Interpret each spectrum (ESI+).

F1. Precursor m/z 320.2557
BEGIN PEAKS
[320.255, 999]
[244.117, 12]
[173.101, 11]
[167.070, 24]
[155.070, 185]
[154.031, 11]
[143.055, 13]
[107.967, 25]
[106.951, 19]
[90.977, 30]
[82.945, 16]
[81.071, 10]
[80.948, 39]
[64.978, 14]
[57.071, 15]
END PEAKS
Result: The ion is C18H35NNaO2+. Another ion of the same compound would help confirm this. Retention 5.5 min.

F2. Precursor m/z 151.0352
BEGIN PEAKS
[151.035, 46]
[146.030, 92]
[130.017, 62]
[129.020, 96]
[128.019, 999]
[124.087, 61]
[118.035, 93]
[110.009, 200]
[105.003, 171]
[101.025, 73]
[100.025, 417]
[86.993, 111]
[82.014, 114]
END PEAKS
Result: Likely magnesium adduct ion: MgC5H7N2O2+. Confidence 0.79. Retention 5.5 min.

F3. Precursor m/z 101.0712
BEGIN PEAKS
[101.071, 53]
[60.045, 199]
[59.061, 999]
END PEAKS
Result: C4H9N2O+; most likely C4H8N2O as [M+H]+. No structure assigned. Confidence 0.80. Retention 5.5 min.
Assigned peaks: 101.071 = C4H9N2O+ precursor; 60.045 = C2H6NO+ loss of C2H3N; 59.061 = C2H7N2+ loss of C2H2O
Chance of each structure for C4H8N2O [M+H]+: N-(1-aminoethenyl)acetamide, C=C(N)NC(C)=O: 0.19; N-(methyliminomethyl)acetamide, CN=CNC(C)=O: 0.07; none of these: 0.74

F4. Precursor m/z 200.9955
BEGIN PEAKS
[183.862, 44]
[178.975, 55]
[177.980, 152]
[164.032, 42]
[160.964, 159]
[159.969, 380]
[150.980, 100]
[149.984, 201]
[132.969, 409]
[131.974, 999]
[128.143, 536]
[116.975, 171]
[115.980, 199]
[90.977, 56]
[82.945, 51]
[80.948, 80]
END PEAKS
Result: Reads as inorganic or metal-containing ion. Confidence 0.80. Retention 5.5 min.

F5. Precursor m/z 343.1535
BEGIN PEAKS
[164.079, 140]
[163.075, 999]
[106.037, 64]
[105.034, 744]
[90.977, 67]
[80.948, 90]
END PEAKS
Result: Tentatively Di(propylene glycol) dibenzoate, CC(COCC(C)OC(=O)c1ccccc1)OC(=O)c1ccccc1 (C20H22O5, [M+H]+). Likely class: Benzene and substituted derivatives. Confidence 0.61. Retention 5.5 min.
Assigned peaks: 163.075 = C10H11O2+; 105.034 = C7H5O+
Chance of each structure for C20H22O5 [M+H]+: Di(propylene glycol) dibenzoate, CC(COCC(C)OC(=O)c1ccccc1)OC(=O)c1ccccc1: 0.61; 2-(2-benzoyloxypropoxy)propyl benzoate, CC(COC(=O)c1ccccc1)OCC(C)OC(=O)c1ccccc1: 0.11; 3-(3-benzoyloxypropoxy)propyl benzoate, O=C(OCCCOCCCOC(=O)c1ccccc1)c1ccccc1: 0.10; 2-(1-benzoyloxypropan-2-yloxy)propyl benzoate, CC(COC(=O)c1ccccc1)OC(C)COC(=O)c1ccccc1: 0.09; none of these: 0.09

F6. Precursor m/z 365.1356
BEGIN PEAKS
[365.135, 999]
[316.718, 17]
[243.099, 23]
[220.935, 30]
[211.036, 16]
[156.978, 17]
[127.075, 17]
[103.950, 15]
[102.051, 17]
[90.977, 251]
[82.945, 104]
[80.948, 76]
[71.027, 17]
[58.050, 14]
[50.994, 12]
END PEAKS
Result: The ion is C20H22NaO5+. Another ion of the same compound would help confirm this. Retention 5.6 min.

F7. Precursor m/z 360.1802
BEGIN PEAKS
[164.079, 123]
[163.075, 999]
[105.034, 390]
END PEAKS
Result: Tentatively Di(propylene glycol) dibenzoate, CC(COCC(C)OC(=O)c1ccccc1)OC(=O)c1ccccc1 (C20H22O5, [M+NH4]+). Likely class: Benzene and substituted derivatives. Confidence 0.63. Retention 5.6 min.
Assigned peaks: 163.075 = C10H11O2+; 105.034 = C7H5O+
Chance of each structure for C20H22O5 [M+NH4]+: Di(propylene glycol) dibenzoate, CC(COCC(C)OC(=O)c1ccccc1)OC(=O)c1ccccc1: 0.63; 2-(2-benzoyloxypropoxy)propyl benzoate, CC(COC(=O)c1ccccc1)OCC(C)OC(=O)c1ccccc1: 0.14; 2-(1-benzoyloxypropan-2-yloxy)propyl benzoate, CC(COC(=O)c1ccccc1)OC(C)COC(=O)c1ccccc1: 0.06; 3-(3-benzoyloxypropoxy)propyl benzoate, O=C(OCCCOCCCOC(=O)c1ccccc1)c1ccccc1: 0.04; none of these: 0.13

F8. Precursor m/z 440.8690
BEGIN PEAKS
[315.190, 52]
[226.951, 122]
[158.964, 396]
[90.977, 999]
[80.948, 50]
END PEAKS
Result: Reads as inorganic or metal-containing ion. Confidence 0.80. Retention 5.6 min.

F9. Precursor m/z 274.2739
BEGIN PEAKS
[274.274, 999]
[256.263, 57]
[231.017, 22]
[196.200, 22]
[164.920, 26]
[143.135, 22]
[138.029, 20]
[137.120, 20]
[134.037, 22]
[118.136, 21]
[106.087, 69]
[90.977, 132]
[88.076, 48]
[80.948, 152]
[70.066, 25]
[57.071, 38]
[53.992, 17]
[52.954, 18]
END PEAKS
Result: The ion is C16H36NO2+. Retention 5.7 min.

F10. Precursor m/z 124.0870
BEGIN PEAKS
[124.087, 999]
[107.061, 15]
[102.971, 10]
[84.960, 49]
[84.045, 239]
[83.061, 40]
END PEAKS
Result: Tentative composition C6H10N3+. Retention 5.7 min.

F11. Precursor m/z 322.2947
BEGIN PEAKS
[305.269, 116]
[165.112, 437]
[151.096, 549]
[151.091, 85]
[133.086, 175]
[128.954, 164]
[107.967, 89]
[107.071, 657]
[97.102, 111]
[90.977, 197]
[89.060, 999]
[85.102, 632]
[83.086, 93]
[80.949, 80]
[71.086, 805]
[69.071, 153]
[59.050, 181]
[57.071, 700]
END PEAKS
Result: C17H40NO4+; most likely C17H36O4 as [M+NH4]+. No structure assigned. Likely class: Organooxygen compounds. Confidence 0.95. Retention 5.7 min.
Assigned peaks: 305.269 = C17H37O4+ loss of NH3; 165.112 = C7H17O4+; 151.096 = C6H15O4+; 107.071 = C4H11O3+; 97.102 = C7H13+; 85.102 = C6H13+; 83.086 = C6H11+; 71.086 = C5H11+; 69.071 = C5H9+; 59.050 = C3H7O+; 57.071 = C4H9+
Chance of each structure for C17H36O4 [M+NH4]+: 2-[2-(2-undecoxyethoxy)ethoxy]ethanol, CCCCCCCCCCCOCCOCCOCCO: 0.30; 2-[2-[2-(8-methyldecoxy)ethoxy]ethoxy]ethanol, CCC(C)CCCCCCCOCCOCCOCCO: 0.11; 2-[2-[2-(9-methyldecoxy)ethoxy]ethoxy]ethanol, CC(C)CCCCCCCCOCCOCCOCCO: 0.09; 2-[2-[2-(4-methyldecoxy)ethoxy]ethoxy]ethanol, CCCCCCC(C)CCCOCCOCCOCCO: 0.05; 2-[2-[2-(3-methyldecoxy)ethoxy]ethoxy]ethanol, CCCCCCCC(C)CCOCCOCCOCCO: 0.05; none of these: 0.40

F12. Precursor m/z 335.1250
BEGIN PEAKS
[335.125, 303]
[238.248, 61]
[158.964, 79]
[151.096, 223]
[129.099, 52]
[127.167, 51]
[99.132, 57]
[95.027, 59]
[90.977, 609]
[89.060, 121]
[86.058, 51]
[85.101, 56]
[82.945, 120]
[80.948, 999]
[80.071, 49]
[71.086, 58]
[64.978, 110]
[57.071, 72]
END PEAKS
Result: The ion is C19H20NaO4+. Another ion of the same compound would help confirm this. Much of the strong signal is not assigned to this ion. Retention 5.7 min.

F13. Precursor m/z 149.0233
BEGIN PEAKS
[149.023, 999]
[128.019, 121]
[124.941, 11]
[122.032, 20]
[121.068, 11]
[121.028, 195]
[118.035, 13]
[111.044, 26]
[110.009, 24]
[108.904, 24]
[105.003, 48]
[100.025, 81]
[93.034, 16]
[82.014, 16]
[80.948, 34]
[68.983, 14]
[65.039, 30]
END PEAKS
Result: The ion is C8H5O3+. May be an in-source fragment. Retention 5.7 min.

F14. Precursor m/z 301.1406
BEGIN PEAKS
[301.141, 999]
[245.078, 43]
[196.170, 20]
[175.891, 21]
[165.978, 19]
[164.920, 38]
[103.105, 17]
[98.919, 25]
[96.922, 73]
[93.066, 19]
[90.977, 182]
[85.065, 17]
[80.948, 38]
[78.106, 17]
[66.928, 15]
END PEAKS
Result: Tentative composition C16H22NaO4+. A better scan would help confirm this. Retention 5.7 min.

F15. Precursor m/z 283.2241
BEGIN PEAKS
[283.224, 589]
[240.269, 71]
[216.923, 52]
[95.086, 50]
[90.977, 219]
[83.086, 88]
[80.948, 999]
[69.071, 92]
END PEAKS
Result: Tentative composition C15H32NaO3+. Another ion of the same compound would help confirm this. Much of the strong signal is not assigned to this ion. Retention 5.7 min.

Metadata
Organism: Homo sapiens
Mass spectrometer: Q Exactive
Sample metadata: material: blood plasma
Title: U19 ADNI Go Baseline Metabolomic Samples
